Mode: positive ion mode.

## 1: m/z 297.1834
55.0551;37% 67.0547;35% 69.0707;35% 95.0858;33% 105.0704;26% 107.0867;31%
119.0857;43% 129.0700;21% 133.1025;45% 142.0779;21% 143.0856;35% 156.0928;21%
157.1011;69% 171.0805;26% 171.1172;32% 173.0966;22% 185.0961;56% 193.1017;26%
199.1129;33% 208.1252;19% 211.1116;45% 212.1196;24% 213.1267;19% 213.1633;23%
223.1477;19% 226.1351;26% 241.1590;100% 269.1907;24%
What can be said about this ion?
Tentative composition C20H25O2+. RT = 10.5 min.
Annotated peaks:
- 55.0551 C4H7+
- 67.0547 C5H7+
- 69.0707 C5H9+
- 95.0858 C7H11+
- 105.0704 C8H9+
- 119.0857 C9H11+
- 129.0700 C10H9+
- 142.0779 C11H10+•
- 143.0856 C11H11+
- 156.0928 C12H12+•
- 157.1011 C12H13+
- 171.0805 C12H11O+
- 171.1172 C13H15+
- 173.0966 C12H13O+
- 185.0961 C13H13O+
- 193.1017 C15H13+
- 208.1252 C16H16+•
- 211.1116 C15H15O+ loss of C5H10O
- 212.1196 C15H16O+•
- 213.1267 C15H17O+ loss of C5H8O
- 213.1633 C16H21+ loss of C4H4O2
- 223.1477 C17H19+ loss of C3H6O2
- 226.1351 C16H18O+•
- 241.1590 C17H21O+ loss of C3H4O
- 269.1907 C19H25O+ loss of CO

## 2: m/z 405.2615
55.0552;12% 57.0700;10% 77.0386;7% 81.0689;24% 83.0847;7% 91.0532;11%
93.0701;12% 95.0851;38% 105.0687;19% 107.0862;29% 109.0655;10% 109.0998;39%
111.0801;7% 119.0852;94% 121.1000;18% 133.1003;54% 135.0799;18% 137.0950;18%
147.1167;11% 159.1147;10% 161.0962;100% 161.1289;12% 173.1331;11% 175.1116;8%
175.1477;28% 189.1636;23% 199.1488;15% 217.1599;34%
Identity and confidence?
C24H37O5+; most likely C24H36O5 as [M+H]+. No structure assigned. RT = 10.6 min.
Annotated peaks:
- 55.0552 C4H7+
- 57.0700 C4H9+
- 77.0386 C6H5+
- 81.0689 C6H9+
- 83.0847 C6H11+
- 93.0701 C7H9+
- 95.0851 C7H11+
- 107.0862 C8H11+
- 109.0655 C7H9O+
- 111.0801 C7H11O+
- 119.0852 C9H11+
- 133.1003 C10H13+
- 135.0799 C9H11O+
- 147.1167 C11H15+
- 161.0962 C11H13O+
- 173.1331 C13H17+
- 175.1116 C12H15O+
- 175.1477 C13H19+
- 189.1636 C14H21+
- 199.1488 C15H19+

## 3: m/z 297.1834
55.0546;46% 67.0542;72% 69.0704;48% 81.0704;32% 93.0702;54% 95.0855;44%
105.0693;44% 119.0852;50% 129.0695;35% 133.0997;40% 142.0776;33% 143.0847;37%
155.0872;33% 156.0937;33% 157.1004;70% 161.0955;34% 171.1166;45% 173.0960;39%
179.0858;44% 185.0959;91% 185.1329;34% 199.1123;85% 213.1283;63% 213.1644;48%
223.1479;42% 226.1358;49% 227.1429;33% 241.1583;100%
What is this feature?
Tentative composition C20H25O2+. RT = 10.5 min.
Annotated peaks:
- 55.0546 C4H7+
- 67.0542 C5H7+
- 69.0704 C5H9+
- 81.0704 C6H9+
- 93.0702 C7H9+
- 95.0855 C7H11+
- 105.0693 C8H9+
- 119.0852 C9H11+
- 129.0695 C10H9+
- 142.0776 C11H10+•
- 143.0847 C11H11+
- 156.0937 C12H12+•
- 157.1004 C12H13+
- 161.0955 C11H13O+
- 171.1166 C13H15+
- 173.0960 C12H13O+
- 179.0858 C14H11+
- 185.0959 C13H13O+
- 185.1329 C14H17+
- 199.1123 C14H15O+ loss of C6H10O
- 213.1283 C15H17O+ loss of C5H8O
- 213.1644 C16H21+ loss of C4H4O2
- 223.1479 C17H19+ loss of C3H6O2
- 226.1358 C16H18O+•
- 227.1429 C16H19O+ loss of C4H6O
- 241.1583 C17H21O+ loss of C3H4O

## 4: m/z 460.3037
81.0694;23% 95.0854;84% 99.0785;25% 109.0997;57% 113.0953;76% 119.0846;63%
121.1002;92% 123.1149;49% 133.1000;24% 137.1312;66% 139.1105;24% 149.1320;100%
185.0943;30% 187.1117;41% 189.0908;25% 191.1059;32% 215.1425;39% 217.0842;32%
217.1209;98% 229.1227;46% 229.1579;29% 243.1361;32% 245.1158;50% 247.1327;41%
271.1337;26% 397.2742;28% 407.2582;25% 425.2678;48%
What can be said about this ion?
Tentative composition C27H42NO5+. This scan alone may not settle the call. RT = 10.5 min.
Annotated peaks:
- 81.0694 C6H9+
- 95.0854 C7H11+
- 113.0953 C7H13O+
- 119.0846 C9H11+
- 149.1320 C11H17+
- 187.1117 C13H15O+
- 189.0908 C12H13O2+
- 191.1059 C12H15O2+
- 215.1425 C15H19O+
- 229.1227 C15H17O2+
- 229.1579 C16H21O+
- 247.1327 C15H19O3+
- 271.1337 C17H19O3+
- 397.2742 C26H37O3+ loss of CH5NO2
- 407.2582 C27H35O3+ loss of 2 H2O + NH3
- 425.2678 C27H37O4+ loss of H2O + NH3

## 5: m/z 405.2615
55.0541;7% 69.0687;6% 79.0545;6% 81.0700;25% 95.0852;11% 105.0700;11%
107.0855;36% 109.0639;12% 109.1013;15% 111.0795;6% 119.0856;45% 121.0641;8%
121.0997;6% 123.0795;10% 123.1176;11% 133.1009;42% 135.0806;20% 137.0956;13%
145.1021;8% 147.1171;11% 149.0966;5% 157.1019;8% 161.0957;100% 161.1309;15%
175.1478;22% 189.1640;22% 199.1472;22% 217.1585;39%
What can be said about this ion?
C24H37O5+; most likely C24H36O5 as [M+H]+. No structure assigned. RT = 10.6 min.
Annotated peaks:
- 55.0541 C4H7+
- 79.0545 C6H7+
- 81.0700 C6H9+
- 95.0852 C7H11+
- 105.0700 C8H9+
- 107.0855 C8H11+
- 109.0639 C7H9O+
- 109.1013 C8H13+
- 111.0795 C7H11O+
- 119.0856 C9H11+
- 121.0641 C8H9O+
- 123.1176 C9H15+
- 133.1009 C10H13+
- 135.0806 C9H11O+
- 137.0956 C9H13O+
- 145.1021 C11H13+
- 147.1171 C11H15+
- 149.0966 C10H13O+
- 157.1019 C12H13+
- 161.0957 C11H13O+
- 175.1478 C13H19+
- 189.1640 C14H21+
- 217.1585 C15H21O+

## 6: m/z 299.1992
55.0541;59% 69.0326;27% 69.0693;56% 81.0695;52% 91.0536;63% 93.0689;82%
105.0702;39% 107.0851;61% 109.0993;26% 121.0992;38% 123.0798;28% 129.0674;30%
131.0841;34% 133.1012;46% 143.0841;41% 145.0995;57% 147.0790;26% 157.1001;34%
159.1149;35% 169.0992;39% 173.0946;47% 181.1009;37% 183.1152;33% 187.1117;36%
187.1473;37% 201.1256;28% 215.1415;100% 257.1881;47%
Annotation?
The ion is C20H27O2+. This scan alone may not settle the call. RT = 10.6 min

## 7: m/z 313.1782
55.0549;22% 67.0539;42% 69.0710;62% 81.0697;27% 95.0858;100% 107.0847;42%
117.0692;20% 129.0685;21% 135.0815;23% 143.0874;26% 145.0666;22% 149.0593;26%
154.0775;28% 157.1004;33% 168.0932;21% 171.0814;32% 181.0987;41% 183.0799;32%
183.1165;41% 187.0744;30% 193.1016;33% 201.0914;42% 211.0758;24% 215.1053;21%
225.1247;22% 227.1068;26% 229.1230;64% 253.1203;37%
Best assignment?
Tentative composition C20H25O3+. This scan alone may not settle the call. RT = 10.5 min.
Annotated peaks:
- 55.0549 C4H7+
- 67.0539 C5H7+
- 81.0697 C6H9+
- 95.0858 C7H11+
- 107.0847 C8H11+
- 117.0692 C9H9+
- 149.0593 C9H9O2+
- 154.0775 C12H10+•
- 157.1004 C12H13+
- 168.0932 C13H12+•
- 171.0814 C12H11O+
- 183.0799 C13H11O+
- 183.1165 C14H15+
- 193.1016 C15H13+
- 201.0914 C13H13O2+
- 211.0758 C14H11O2+
- 227.1068 C15H15O2+ loss of C5H10O
- 229.1230 C15H17O2+ loss of C5H8O

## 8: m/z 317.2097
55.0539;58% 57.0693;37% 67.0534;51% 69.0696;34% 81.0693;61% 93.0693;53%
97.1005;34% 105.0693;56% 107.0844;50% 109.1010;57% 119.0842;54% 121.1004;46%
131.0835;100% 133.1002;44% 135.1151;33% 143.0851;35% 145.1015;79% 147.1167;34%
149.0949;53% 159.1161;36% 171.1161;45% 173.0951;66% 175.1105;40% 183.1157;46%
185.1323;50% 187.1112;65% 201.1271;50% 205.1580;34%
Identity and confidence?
C20H29O3+; most likely C20H28O3 as [M+H]+. No structure assigned. This scan alone may not settle the call. RT = 10.6 min.
Annotated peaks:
- 55.0539 C4H7+
- 57.0693 C4H9+
- 67.0534 C5H7+
- 69.0696 C5H9+
- 81.0693 C6H9+
- 93.0693 C7H9+
- 97.1005 C7H13+
- 105.0693 C8H9+
- 109.1010 C8H13+
- 143.0851 C11H11+
- 145.1015 C11H13+
- 147.1167 C11H15+
- 159.1161 C12H15+
- 171.1161 C13H15+
- 185.1323 C14H17+
- 187.1112 C13H15O+
- 201.1271 C14H17O+
- 205.1580 C14H21O+

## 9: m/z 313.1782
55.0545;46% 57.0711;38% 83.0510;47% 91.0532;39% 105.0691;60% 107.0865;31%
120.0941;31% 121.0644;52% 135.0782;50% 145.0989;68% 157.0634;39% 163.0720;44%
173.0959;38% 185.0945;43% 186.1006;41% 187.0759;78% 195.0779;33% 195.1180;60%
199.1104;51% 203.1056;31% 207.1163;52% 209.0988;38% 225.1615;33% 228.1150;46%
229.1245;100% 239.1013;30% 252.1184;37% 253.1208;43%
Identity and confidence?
The ion is C20H25O3+. RT = 10.5 min

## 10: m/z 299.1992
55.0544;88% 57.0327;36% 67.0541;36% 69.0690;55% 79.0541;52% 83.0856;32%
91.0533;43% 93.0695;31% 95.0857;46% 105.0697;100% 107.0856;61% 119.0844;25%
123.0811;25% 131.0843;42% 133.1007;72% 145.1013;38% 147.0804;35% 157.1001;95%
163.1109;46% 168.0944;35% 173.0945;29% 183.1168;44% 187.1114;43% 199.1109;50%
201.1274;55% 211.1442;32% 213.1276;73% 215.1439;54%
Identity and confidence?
Tentative composition C20H27O2+. RT = 10.6 min.
Annotated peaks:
- 55.0544 C4H7+
- 57.0327 C3H5O+
- 67.0541 C5H7+
- 69.0690 C5H9+
- 79.0541 C6H7+
- 83.0856 C6H11+
- 93.0695 C7H9+
- 95.0857 C7H11+
- 105.0697 C8H9+
- 107.0856 C8H11+
- 123.0811 C8H11O+
- 133.1007 C10H13+
- 145.1013 C11H13+
- 147.0804 C10H11O+
- 163.1109 C11H15O+
- 168.0944 C13H12+•
- 183.1168 C14H15+
- 187.1114 C13H15O+
- 199.1109 C14H15O+
- 201.1274 C14H17O+ loss of C6H10O
- 213.1276 C15H17O+ loss of C5H10O
- 215.1439 C15H19O+ loss of C5H8O

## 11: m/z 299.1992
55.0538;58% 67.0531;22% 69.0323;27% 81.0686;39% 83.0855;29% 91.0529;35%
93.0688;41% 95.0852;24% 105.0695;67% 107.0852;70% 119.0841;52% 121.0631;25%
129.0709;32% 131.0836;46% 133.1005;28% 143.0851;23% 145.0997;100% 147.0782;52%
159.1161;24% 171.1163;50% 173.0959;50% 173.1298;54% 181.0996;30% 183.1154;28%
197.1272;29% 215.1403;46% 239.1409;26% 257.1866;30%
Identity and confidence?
The ion is C20H27O2+. RT = 10.5 min

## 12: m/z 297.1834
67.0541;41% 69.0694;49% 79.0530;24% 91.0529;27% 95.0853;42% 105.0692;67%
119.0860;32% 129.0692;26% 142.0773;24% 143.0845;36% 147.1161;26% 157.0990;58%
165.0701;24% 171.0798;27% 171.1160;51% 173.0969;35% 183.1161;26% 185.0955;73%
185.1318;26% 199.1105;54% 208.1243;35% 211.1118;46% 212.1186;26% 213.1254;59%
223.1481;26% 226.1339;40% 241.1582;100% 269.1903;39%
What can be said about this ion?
Tentative composition C20H25O2+. RT = 10.5 min.
Annotated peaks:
- 67.0541 C5H7+
- 69.0694 C5H9+
- 95.0853 C7H11+
- 105.0692 C8H9+
- 119.0860 C9H11+
- 129.0692 C10H9+
- 142.0773 C11H10+•
- 147.1161 C11H15+
- 165.0701 C13H9+
- 171.0798 C12H11O+
- 171.1160 C13H15+
- 173.0969 C12H13O+
- 183.1161 C14H15+
- 185.0955 C13H13O+
- 185.1318 C14H17+
- 208.1243 C16H16+•
- 211.1118 C15H15O+ loss of C5H10O
- 223.1481 C17H19+ loss of C3H6O2
- 241.1582 C17H21O+ loss of C3H4O
- 269.1903 C19H25O+ loss of CO

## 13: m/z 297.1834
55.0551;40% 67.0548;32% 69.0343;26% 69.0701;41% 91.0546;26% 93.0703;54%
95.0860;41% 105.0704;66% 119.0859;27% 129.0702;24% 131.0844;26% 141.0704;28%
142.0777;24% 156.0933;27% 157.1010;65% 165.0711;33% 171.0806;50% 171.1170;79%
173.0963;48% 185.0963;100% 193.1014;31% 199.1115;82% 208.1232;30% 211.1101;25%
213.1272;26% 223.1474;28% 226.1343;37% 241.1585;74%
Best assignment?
Tentative composition C20H25O2+. RT = 10.5 min.
Annotated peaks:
- 55.0551 C4H7+
- 67.0548 C5H7+
- 69.0343 C4H5O+
- 69.0701 C5H9+
- 91.0546 C7H7+
- 93.0703 C7H9+
- 95.0860 C7H11+
- 105.0704 C8H9+
- 119.0859 C9H11+
- 129.0702 C10H9+
- 141.0704 C11H9+
- 142.0777 C11H10+•
- 156.0933 C12H12+•
- 157.1010 C12H13+
- 171.0806 C12H11O+
- 171.1170 C13H15+
- 173.0963 C12H13O+
- 185.0963 C13H13O+
- 193.1014 C15H13+
- 199.1115 C14H15O+ loss of C6H10O
- 213.1272 C15H17O+ loss of C5H8O
- 223.1474 C17H19+ loss of C3H6O2
- 226.1343 C16H18O+•
- 241.1585 C17H21O+ loss of C3H4O

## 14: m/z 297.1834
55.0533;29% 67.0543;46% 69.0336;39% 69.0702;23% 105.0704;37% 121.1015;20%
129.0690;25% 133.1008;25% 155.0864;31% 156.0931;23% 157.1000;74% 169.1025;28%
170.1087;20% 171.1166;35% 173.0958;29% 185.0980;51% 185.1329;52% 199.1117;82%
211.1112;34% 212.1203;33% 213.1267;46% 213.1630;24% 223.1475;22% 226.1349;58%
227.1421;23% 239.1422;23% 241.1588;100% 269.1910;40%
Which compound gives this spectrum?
Tentative composition C20H25O2+. RT = 10.4 min.
Annotated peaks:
- 55.0533 C4H7+
- 67.0543 C5H7+
- 69.0336 C4H5O+
- 69.0702 C5H9+
- 105.0704 C8H9+
- 129.0690 C10H9+
- 133.1008 C10H13+
- 155.0864 C12H11+
- 156.0931 C12H12+•
- 170.1087 C13H14+•
- 171.1166 C13H15+
- 173.0958 C12H13O+
- 185.1329 C14H17+
- 199.1117 C14H15O+ loss of C6H10O
- 211.1112 C15H15O+ loss of C5H10O
- 212.1203 C15H16O+•
- 213.1267 C15H17O+ loss of C5H8O
- 213.1630 C16H21+ loss of C4H4O2
- 223.1475 C17H19+ loss of C3H6O2
- 226.1349 C16H18O+•
- 239.1422 C17H19O+ loss of C3H6O
- 241.1588 C17H21O+ loss of C3H4O
- 269.1910 C19H25O+ loss of CO

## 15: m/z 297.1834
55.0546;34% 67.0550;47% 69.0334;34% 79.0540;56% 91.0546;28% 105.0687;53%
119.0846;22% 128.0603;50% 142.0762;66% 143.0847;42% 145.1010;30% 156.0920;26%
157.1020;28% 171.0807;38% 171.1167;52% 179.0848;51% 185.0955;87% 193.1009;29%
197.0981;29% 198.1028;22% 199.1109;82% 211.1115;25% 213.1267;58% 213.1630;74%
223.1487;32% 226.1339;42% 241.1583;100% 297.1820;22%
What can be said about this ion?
Tentative composition C20H25O2+. RT = 10.5 min.
Annotated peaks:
- 55.0546 C4H7+
- 67.0550 C5H7+
- 69.0334 C4H5O+
- 79.0540 C6H7+
- 91.0546 C7H7+
- 143.0847 C11H11+
- 145.1010 C11H13+
- 157.1020 C12H13+
- 171.0807 C12H11O+
- 171.1167 C13H15+
- 179.0848 C14H11+
- 185.0955 C13H13O+
- 193.1009 C15H13+
- 199.1109 C14H15O+ loss of C6H10O
- 211.1115 C15H15O+ loss of C5H10O
- 213.1267 C15H17O+ loss of C5H8O
- 213.1630 C16H21+ loss of C4H4O2
- 223.1487 C17H19+ loss of C3H6O2
- 241.1583 C17H21O+ loss of C3H4O
- 297.1820 C20H25O2+ precursor

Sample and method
Source: Sandwithia guyanensis
MS platform: 6520 Quadrupole Time-of-Flight LC/MS
Preparation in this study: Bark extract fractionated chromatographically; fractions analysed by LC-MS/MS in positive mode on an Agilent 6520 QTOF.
Sample metadata: fraction: F5; material: bark
Project: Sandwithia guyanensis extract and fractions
Keywords: Sandwithia, Euphorbiaceae
